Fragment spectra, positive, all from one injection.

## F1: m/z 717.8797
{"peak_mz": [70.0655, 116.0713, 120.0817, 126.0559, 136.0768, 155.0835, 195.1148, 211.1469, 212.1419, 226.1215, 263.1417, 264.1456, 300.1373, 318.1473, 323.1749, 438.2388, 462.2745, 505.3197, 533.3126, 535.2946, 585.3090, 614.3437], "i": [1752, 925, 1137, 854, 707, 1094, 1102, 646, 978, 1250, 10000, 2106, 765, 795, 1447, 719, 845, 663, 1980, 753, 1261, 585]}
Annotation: Fragments with one fitting formula: 126.0559 C6H8NO2+, 120.0817 C8H10N+, 116.0713 C5H10NO2+, 70.0655 C4H8N+. Possible markers: 70.0655 (proline immonium). RT = 4.1 min

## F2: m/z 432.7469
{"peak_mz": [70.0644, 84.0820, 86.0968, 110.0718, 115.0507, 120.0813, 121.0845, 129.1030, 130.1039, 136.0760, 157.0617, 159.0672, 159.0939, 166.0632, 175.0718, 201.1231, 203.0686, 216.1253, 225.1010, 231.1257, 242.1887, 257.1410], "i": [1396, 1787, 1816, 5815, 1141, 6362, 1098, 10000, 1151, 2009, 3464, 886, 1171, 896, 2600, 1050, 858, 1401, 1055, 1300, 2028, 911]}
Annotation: Fragments with one fitting formula: 136.0760 C8H10NO+, 120.0813 C8H10N+, 86.0968 C5H12N+, 70.0644 C4H8N+. Possible markers: 136.0760 (tyrosine immonium), 120.0813 (phenylalanine immonium), 86.0968 (leucine or isoleucine immonium). RT = 3.6 min

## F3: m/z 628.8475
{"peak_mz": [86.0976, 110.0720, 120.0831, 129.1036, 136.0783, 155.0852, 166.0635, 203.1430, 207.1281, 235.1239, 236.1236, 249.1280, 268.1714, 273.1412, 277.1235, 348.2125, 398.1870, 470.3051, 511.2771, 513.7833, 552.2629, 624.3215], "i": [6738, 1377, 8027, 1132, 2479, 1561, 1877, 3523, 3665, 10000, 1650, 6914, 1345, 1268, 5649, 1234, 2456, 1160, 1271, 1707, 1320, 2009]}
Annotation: Not annotated. RT = 4.2 min

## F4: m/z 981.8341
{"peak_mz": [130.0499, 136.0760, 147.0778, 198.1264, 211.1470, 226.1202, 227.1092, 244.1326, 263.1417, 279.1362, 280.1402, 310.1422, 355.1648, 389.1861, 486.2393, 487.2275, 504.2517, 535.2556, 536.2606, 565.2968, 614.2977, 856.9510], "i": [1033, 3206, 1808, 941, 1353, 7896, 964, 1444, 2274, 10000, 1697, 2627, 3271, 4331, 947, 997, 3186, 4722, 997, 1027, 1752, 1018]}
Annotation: Fragments with one fitting formula: 136.0760 C8H10NO+, 130.0499 C5H8NO3+. Possible markers: 136.0760 (tyrosine immonium). RT = 3.9 min

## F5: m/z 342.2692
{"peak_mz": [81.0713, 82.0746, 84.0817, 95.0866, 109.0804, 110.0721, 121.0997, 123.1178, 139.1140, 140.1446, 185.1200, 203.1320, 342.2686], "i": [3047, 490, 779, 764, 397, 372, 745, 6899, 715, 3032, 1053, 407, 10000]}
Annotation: Fragments with one fitting formula: 123.1178 C9H15+, 95.0866 C7H11+, 84.0817 C5H10N+. RT = 4.2 min

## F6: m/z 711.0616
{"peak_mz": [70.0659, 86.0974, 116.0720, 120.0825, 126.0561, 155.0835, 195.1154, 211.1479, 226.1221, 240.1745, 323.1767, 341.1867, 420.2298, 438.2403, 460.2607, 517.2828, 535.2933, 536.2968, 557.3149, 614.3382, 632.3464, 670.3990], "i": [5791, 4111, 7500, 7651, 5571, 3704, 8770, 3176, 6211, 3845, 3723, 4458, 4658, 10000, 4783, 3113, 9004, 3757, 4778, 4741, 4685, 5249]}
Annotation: Fragments with one fitting formula: 86.0974 C5H12N+, 70.0659 C4H8N+. Possible markers: 86.0974 (leucine or isoleucine immonium), 70.0659 (proline immonium). RT = 4.1 min

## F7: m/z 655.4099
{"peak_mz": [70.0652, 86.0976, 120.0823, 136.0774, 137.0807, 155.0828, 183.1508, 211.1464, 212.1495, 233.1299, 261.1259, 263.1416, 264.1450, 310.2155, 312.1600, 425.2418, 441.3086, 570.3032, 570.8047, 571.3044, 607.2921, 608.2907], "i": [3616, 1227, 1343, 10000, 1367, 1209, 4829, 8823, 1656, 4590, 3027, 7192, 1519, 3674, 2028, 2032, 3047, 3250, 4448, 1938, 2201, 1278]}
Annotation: Fragments with one fitting formula: 70.0652 C4H8N+. Possible markers: 70.0652 (proline immonium). RT = 4.0 min

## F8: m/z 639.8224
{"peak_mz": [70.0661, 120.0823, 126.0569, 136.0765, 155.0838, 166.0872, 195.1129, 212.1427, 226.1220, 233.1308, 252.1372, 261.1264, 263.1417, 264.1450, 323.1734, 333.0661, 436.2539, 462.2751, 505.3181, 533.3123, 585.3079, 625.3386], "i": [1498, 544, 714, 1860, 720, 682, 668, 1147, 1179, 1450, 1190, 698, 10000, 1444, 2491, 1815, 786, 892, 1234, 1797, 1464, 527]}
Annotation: Fragments with one fitting formula: 166.0872 C9H12NO2+, 136.0765 C8H10NO+, 70.0661 C4H8N+. Possible markers: 136.0765 (tyrosine immonium). RT = 4.0 min

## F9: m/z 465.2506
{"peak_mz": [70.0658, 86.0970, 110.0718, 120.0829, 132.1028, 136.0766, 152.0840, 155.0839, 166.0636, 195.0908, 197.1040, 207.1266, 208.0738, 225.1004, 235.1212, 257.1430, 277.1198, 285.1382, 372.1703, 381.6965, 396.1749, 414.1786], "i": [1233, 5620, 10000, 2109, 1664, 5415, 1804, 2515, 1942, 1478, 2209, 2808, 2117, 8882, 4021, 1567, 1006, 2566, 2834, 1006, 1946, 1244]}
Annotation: Fragments with one fitting formula: 136.0766 C8H10NO+, 132.1028 C6H14NO2+, 86.0970 C5H12N+, 70.0658 C4H8N+. Possible markers: 136.0766 (tyrosine immonium), 86.0970 (leucine or isoleucine immonium). RT = 4.0 min

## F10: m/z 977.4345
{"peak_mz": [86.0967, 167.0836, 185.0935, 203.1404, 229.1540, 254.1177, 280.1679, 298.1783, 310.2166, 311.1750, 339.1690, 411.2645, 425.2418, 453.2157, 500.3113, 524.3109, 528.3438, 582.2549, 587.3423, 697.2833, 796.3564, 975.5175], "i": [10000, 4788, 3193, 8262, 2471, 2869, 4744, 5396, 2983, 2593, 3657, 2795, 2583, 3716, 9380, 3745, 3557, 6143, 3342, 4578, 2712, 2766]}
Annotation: Fragments with one fitting formula: 86.0967 C5H12N+. Possible markers: 86.0967 (leucine or isoleucine immonium). RT = 3.7 min

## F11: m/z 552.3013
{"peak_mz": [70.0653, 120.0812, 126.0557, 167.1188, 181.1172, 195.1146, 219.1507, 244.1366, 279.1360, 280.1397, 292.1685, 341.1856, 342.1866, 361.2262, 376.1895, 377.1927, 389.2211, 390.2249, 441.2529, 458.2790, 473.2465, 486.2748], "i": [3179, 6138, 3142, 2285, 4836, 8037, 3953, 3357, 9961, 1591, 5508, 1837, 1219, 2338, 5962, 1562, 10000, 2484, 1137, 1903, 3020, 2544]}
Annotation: Fragments with one fitting formula: 167.1188 C9H15N2O+, 126.0557 C6H8NO2+, 120.0812 C8H10N+, 70.0653 C4H8N+. Possible markers: 120.0812 (phenylalanine immonium), 70.0653 (proline immonium). RT = 3.7 min

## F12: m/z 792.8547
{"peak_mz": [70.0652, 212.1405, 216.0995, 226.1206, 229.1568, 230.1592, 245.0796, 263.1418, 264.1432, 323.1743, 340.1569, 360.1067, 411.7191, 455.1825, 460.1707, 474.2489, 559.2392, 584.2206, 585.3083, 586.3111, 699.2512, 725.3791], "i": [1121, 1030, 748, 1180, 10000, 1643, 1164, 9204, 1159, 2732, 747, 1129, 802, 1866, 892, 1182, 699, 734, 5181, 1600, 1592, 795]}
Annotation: Fragments with one fitting formula: 70.0652 C4H8N+. RT = 3.9 min

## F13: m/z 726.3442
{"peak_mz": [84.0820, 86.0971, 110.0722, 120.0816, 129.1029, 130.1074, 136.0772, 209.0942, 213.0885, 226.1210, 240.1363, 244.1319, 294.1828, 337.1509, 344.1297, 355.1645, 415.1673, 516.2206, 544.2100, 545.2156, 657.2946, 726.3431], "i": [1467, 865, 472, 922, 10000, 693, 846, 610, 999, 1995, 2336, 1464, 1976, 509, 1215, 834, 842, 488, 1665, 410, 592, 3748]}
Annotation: Fragments with one fitting formula: 120.0816 C8H10N+, 86.0971 C5H12N+. RT = 3.6 min

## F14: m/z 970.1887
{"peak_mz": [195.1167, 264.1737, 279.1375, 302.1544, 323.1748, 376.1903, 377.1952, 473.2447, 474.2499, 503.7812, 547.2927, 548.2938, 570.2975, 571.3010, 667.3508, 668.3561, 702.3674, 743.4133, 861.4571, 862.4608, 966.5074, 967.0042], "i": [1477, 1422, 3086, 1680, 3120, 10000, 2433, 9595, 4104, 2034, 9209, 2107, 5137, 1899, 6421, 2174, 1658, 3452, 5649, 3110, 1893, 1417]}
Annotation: Unknown. RT = 4.3 min

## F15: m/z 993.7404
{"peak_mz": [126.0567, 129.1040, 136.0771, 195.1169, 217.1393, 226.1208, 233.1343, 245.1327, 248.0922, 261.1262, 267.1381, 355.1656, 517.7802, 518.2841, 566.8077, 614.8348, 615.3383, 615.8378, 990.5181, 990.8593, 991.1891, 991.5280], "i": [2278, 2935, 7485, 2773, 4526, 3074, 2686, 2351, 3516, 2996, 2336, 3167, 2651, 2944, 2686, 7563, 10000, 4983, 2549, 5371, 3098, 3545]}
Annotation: Not annotated. RT = 4.2 min

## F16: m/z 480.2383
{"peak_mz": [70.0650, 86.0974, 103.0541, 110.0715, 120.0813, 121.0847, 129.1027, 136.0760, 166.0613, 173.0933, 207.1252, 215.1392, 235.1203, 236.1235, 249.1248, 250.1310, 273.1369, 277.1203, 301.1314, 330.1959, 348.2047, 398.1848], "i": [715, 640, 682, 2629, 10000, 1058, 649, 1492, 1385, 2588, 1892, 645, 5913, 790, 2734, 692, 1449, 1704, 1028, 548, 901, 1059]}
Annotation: Ion formula probably C28H34NO6+. This scan alone may not settle the call. RT = 3.6 min.
Peaks: 70.0650: C4H8N+; 86.0974: C5H12N+; 103.0541: C8H7+; 120.0813: C8H10N+; 136.0760: C8H10NO+; 207.1252: C12H17NO2+•; 235.1203: C13H17NO3+•; 273.1369: C16H19NO3+•; 301.1314: C17H19NO4+•

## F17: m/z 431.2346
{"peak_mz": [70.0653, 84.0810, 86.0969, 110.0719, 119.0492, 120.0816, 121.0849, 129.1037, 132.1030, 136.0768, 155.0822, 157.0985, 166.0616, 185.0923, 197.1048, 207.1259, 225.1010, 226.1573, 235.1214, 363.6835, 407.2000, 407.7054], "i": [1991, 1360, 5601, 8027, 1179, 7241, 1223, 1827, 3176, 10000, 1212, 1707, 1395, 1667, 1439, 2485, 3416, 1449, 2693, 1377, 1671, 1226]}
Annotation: Fragments with one fitting formula: 132.1030 C6H14NO2+, 120.0816 C8H10N+, 86.0969 C5H12N+, 84.0810 C5H10N+, 70.0653 C4H8N+. Possible markers: 120.0816 (phenylalanine immonium), 86.0969 (leucine or isoleucine immonium), 70.0653 (proline immonium). RT = 3.8 min

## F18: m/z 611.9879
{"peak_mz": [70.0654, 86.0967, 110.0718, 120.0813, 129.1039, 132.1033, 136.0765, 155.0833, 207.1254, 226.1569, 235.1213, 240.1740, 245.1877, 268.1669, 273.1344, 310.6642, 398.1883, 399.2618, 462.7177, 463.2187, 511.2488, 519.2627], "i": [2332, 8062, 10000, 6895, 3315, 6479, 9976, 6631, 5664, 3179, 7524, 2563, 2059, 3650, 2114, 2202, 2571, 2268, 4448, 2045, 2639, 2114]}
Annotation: Fragments with one fitting formula: 136.0765 C8H10NO+, 120.0813 C8H10N+, 86.0967 C5H12N+, 70.0654 C4H8N+. Possible markers: 136.0765 (tyrosine immonium), 120.0813 (phenylalanine immonium), 86.0967 (leucine or isoleucine immonium). RT = 3.9 min

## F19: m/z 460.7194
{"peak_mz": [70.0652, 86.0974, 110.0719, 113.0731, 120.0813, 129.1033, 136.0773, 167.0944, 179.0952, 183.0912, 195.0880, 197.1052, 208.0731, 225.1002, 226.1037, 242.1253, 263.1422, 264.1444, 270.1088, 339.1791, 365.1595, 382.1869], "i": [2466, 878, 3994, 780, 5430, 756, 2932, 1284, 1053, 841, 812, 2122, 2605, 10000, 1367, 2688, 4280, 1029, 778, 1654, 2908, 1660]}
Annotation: Fragments with one fitting formula: 120.0813 C8H10N+, 86.0974 C5H12N+, 70.0652 C4H8N+. Possible markers: 120.0813 (phenylalanine immonium), 70.0652 (proline immonium). RT = 3.6 min

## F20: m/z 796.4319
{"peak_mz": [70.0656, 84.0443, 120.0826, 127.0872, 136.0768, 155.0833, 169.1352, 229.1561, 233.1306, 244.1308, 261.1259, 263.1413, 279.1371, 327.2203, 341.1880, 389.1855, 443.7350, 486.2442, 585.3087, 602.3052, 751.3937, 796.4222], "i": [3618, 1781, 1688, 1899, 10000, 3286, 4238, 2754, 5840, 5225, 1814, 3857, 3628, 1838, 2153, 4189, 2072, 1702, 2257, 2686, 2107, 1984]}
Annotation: Fragments with one fitting formula: 127.0872 C6H11N2O+, 84.0443 C4H6NO+, 70.0656 C4H8N+. Possible markers: 84.0443 (glutamate or glutamine fragment), 70.0656 (proline immonium). RT = 3.9 min

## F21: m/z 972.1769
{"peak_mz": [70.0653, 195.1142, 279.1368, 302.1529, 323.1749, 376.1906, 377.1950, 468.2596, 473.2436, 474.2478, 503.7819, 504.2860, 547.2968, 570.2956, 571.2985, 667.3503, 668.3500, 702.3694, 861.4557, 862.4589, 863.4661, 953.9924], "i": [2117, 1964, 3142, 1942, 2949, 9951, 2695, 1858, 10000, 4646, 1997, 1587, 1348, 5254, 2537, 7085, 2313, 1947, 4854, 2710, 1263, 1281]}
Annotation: Fragments with one fitting formula: 70.0653 C4H8N+. Possible markers: 70.0653 (proline immonium). RT = 4.3 min

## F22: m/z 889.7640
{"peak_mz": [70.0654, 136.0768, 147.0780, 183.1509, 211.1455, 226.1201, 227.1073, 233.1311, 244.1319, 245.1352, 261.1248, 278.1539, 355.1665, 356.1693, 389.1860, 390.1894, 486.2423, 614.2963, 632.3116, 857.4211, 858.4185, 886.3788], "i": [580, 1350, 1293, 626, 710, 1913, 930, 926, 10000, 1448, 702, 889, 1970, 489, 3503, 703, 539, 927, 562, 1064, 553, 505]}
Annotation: Fragments with one fitting formula: 136.0768 C8H10NO+, 70.0654 C4H8N+. RT = 3.9 min

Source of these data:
Source: Homo sapiens
Acquired on: maXis
Study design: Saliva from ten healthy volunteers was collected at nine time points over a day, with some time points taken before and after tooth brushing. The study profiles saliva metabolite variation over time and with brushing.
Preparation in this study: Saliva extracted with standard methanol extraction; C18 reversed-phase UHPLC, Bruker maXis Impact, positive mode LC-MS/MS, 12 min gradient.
Run details: time: time point 6; extract: methanol; material: saliva
Data set: SEED - Saliva Metabolomics
